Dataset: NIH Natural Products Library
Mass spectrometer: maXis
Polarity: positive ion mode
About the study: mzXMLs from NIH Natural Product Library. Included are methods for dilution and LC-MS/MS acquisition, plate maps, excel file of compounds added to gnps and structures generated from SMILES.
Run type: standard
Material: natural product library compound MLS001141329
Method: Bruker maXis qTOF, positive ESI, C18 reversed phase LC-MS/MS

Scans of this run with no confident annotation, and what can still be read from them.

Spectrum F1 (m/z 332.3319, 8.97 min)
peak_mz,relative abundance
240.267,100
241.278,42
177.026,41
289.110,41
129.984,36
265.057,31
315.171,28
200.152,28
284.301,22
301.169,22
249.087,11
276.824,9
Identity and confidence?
[M]+ of C23H42N; probably Benzyl-dimethyl-tetradecylammonium, CCCCCCCCCCCCCC[N+](C)(C)Cc1ccccc1 or a near isomer. Some main peaks are unassigned, so the spectrum may be mixed.

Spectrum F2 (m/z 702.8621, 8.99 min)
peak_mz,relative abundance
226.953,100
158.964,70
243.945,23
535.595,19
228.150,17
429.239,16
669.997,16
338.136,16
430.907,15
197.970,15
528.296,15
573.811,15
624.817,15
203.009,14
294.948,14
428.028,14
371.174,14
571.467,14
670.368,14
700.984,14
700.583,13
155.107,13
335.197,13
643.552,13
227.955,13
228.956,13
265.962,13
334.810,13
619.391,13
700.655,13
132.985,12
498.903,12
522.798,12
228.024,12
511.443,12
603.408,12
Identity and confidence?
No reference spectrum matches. No formula scored well. Neutral losses: C6H6 to 624.817, C6H12O6 to 522.798.

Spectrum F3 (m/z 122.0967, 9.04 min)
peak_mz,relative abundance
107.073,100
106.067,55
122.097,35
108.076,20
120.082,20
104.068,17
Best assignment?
Tentatively N,N-Dimethylaniline, CN(C)c1ccccc1 (C8H11N, [M+H]+). Likely class: Pyridines and derivatives.
Chance of each structure for C8H11N [M+H]+: N,N-Dimethylaniline, CN(C)c1ccccc1, p=59%; 2,4,6-Trimethylpyridine, Cc1cc(C)nc(C)c1, p=5%; none of these, p=36%
Assigned peaks: 106.067 C7H8N+ (loss of CH4); 122.097 precursor

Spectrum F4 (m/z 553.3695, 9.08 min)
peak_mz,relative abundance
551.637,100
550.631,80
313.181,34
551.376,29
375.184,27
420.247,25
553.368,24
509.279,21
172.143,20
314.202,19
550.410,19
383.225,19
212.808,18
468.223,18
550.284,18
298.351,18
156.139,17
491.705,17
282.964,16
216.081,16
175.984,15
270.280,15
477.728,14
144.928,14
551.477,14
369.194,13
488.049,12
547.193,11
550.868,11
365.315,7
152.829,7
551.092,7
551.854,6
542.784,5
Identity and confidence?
Best ion formula, uncertain: C30H58KO4S+. This ion alone may not settle the call. Some main peaks are unassigned, so the spectrum may be mixed.

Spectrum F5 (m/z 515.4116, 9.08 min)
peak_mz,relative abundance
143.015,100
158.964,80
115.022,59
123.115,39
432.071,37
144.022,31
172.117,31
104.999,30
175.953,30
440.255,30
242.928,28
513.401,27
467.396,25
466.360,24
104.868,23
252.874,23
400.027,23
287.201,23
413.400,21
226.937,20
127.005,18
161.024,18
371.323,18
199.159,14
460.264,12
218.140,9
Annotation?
Best ion formula, uncertain: C30H59O4S+.

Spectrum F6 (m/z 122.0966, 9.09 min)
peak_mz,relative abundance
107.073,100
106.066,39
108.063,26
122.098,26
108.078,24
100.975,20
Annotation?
Tentatively N,N-Dimethylaniline, CN(C)c1ccccc1 (C8H11N, [M+H]+). Likely class: Pyridines and derivatives.
Chance of each structure for C8H11N [M+H]+: N,N-Dimethylaniline, CN(C)c1ccccc1, p=56%; 2,4,6-Trimethylpyridine, Cc1cc(C)nc(C)c1, p=5%; none of these, p=39%
Assigned peaks: 106.066 C7H8N+ (loss of CH4); 122.098 precursor

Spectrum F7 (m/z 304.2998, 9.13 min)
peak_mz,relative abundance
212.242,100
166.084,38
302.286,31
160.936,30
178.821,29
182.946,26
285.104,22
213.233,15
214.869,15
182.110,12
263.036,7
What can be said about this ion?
Best ion formula, uncertain: C21H38N+. Some main peaks are unassigned, so the spectrum may be mixed.

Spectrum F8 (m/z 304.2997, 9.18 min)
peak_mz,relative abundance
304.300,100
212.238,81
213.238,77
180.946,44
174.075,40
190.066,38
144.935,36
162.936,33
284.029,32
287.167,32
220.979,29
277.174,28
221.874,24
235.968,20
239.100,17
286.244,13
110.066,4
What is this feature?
[M]+ of C21H38N; a weak lead is Benzododecinium, CCCCCCCCCCCC[N+](C)(C)Cc1ccccc1 or something close to it. Some main peaks are unassigned, so the spectrum may be mixed.

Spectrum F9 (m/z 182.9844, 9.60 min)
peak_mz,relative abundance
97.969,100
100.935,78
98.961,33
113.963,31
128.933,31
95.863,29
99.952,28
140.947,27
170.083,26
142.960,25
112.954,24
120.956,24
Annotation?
Reads as inorganic or metal-containing ion. A better scan would help confirm this.

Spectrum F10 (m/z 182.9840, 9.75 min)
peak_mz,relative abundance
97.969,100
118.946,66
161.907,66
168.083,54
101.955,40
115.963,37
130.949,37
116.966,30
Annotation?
Reads as inorganic or metal-containing ion. A better scan would help confirm this.
